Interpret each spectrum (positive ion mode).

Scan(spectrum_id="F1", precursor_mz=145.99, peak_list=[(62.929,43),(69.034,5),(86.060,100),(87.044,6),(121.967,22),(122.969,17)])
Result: Reads as inorganic or metal-containing ion. This scan alone may not settle the call. (p = 0.78). Observed at 447 s.

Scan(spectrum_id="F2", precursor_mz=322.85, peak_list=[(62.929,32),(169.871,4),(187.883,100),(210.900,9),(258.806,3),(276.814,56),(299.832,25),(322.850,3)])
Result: Reads as inorganic or metal-containing ion. (p = 0.80). Observed at 448 s.

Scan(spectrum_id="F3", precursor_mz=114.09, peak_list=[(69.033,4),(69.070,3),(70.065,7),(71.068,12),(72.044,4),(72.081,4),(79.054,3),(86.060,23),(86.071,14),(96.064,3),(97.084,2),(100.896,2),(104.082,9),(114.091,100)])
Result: Small ions: 86.071 C3H8N3+, 86.060 C4H8NO+, 72.081 C4H10N+, 72.044 C3H6NO+, 70.065 C4H8N+, 69.070 C5H9+, 69.033 C4H5O+. Observed at 448 s.

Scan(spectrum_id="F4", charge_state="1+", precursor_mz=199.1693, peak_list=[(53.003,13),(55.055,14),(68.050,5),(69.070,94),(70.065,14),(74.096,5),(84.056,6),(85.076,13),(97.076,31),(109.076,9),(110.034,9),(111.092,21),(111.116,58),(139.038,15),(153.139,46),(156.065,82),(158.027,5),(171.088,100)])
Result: Small ions: 153.139 C9H17N2+, 111.116 C8H15+, 69.070 C5H9+, 55.055 C4H7+. Observed at 450 s.

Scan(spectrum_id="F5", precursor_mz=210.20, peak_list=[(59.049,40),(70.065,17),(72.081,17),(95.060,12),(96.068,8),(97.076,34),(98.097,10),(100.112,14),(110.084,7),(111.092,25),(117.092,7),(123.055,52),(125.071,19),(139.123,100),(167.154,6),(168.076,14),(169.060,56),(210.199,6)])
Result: No confident match or formula. Observed at 452 s.

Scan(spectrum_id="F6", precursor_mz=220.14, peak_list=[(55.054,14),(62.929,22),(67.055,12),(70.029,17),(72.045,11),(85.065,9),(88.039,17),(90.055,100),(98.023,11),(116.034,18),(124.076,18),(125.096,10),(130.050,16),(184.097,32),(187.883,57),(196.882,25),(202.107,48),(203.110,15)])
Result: No annotation. Observed at 454 s.

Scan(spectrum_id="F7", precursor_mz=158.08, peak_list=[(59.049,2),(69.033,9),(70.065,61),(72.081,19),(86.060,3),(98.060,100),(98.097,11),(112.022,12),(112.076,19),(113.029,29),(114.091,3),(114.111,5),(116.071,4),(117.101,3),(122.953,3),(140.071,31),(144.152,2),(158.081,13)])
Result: Small ions: 140.071 C7H10NO2+, 112.076 C6H10NO+, 98.097 C6H12N+, 98.060 C5H8NO+, 72.081 C4H10N+, 70.065 C4H8N+, 69.033 C4H5O+. Observed at 455 s.

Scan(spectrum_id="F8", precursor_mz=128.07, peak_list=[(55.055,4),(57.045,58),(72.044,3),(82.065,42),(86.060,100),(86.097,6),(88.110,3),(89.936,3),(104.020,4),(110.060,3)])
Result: Small ions: 86.060 C4H8NO+, 82.065 C5H8N+, 57.045 C2H5N2+. Observed at 457 s.

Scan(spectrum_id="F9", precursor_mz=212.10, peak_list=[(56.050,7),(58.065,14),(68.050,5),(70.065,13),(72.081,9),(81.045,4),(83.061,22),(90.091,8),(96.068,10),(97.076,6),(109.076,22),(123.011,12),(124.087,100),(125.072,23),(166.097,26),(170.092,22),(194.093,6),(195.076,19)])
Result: Small ions: 170.092 C7H12N3O2+, 97.076 C5H9N2+, 90.091 C4H12NO+, 83.061 C4H7N2+, 72.081 C4H10N+, 70.065 C4H8N+, 68.050 C4H6N+, 58.065 C3H8N+, 56.050 C3H6N+. Observed at 458 s.

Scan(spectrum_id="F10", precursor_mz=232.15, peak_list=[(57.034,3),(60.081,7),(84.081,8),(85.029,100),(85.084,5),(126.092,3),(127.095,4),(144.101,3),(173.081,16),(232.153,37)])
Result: Small ions: 84.081 C5H10N+. Observed at 458 s.

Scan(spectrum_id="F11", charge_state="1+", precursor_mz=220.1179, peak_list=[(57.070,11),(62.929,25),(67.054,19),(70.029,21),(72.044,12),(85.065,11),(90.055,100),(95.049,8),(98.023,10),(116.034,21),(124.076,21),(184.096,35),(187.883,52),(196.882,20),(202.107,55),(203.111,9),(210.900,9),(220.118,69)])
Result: Small ions: 116.034 C4H6NO3+, 90.055 C3H8NO2+, 85.065 C5H9O+, 72.044 C3H6NO+, 70.029 C3H4NO+, 67.054 C5H7+, 57.070 C4H9+. Observed at 459 s.

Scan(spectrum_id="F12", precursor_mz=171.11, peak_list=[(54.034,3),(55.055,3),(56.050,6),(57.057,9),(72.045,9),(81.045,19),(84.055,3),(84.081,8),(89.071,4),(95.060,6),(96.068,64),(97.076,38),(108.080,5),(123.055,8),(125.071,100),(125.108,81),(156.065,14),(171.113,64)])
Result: Small ions: 125.071 C6H9N2O+, 97.076 C5H9N2+, 95.060 C5H7N2+. Observed at 459 s.

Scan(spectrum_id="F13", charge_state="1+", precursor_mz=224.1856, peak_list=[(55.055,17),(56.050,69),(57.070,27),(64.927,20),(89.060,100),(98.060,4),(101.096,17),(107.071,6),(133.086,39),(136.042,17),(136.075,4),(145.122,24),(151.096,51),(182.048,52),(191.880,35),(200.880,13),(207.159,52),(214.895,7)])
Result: Small ions: 107.071 C4H11O3+. Observed at 459 s.

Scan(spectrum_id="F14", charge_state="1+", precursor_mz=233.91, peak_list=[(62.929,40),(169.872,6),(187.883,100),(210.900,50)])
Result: Reads as inorganic or metal-containing ion. (p = 0.80). Observed at 460 s.

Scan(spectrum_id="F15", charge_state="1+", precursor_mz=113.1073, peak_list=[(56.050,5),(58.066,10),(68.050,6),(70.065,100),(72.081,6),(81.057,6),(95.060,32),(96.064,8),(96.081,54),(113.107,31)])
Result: Small ions: 96.081 C6H10N+, 72.081 C4H10N+, 70.065 C4H8N+, 68.050 C4H6N+, 58.066 C3H8N+, 56.050 C3H6N+. Observed at 461 s.

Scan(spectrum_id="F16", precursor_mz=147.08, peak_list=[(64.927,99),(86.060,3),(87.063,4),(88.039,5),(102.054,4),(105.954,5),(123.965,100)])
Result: Reads as inorganic or metal-containing ion. (p = 0.80). Observed at 461 s.

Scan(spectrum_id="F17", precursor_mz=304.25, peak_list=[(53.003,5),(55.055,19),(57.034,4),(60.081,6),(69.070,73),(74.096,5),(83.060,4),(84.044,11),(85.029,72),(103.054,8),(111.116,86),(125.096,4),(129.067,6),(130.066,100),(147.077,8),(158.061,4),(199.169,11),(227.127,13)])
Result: Small ions: 111.116 C8H15+, 103.054 C8H7+, 85.029 C4H5O2+, 84.044 C4H6NO+, 69.070 C5H9+, 60.081 C3H10N+, 55.055 C4H7+. Observed at 461 s.

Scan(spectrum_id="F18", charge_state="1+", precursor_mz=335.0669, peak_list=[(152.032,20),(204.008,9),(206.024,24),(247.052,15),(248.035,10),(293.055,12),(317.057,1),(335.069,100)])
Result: Unassigned. Observed at 462 s.

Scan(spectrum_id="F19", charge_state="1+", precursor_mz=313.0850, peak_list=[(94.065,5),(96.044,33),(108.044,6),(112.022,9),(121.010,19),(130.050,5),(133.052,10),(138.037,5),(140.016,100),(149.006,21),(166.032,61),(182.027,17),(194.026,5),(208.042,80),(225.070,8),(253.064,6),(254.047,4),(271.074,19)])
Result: Small ions: 108.044 C6H6NO+, 96.044 C5H6NO+. Observed at 463 s.

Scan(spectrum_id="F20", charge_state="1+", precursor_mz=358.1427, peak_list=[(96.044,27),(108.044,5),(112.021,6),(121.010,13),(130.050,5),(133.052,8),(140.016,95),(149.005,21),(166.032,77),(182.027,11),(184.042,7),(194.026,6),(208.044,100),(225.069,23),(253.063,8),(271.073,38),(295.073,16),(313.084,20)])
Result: Small ions: 108.044 C6H6NO+, 96.044 C5H6NO+. Observed at 463 s.

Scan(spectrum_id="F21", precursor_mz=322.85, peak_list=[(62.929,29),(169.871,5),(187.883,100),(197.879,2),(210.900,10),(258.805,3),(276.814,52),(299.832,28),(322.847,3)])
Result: Reads as inorganic or metal-containing ion. (p = 0.80). Observed at 463 s.

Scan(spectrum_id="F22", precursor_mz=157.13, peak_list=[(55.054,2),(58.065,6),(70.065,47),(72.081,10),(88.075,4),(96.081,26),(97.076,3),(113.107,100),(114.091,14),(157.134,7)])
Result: Small ions: 113.107 C6H13N2+. Observed at 465 s.

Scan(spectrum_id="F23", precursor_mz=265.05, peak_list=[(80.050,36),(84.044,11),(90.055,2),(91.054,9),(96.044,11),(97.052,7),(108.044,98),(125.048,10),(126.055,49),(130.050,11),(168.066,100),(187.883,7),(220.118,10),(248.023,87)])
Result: Small ions: 168.066 C8H10NO3+, 130.050 C5H8NO3+, 126.055 C6H8NO2+, 108.044 C6H6NO+, 84.044 C4H6NO+, 80.050 C5H6N+. Observed at 465 s.

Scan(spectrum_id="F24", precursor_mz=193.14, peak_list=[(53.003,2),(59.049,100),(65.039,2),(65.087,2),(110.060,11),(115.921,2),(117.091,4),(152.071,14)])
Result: Unknown. Observed at 466 s.

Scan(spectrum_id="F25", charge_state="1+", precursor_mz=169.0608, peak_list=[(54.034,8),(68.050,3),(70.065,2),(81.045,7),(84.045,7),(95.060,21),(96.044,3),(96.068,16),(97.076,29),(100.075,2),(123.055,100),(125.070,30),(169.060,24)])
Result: Small ions: 97.076 C5H9N2+, 95.060 C5H7N2+, 84.045 C4H6NO+, 81.045 C4H5N2+, 54.034 C3H4N+. Observed at 468 s.

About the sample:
Species: Homo sapiens
Mass spectrometer: Q Exactive
Preparation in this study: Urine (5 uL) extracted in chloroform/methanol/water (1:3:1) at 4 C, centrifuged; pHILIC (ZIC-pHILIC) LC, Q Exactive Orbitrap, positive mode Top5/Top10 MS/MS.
Method: pHILIC, Q Exactive, positive mode MS/MS
Extract: chloroform/methanol/water (1:3:1)
Material: urine
Clinical group: resistant hypertension patients
Smoking: NonSmoker
Dataset: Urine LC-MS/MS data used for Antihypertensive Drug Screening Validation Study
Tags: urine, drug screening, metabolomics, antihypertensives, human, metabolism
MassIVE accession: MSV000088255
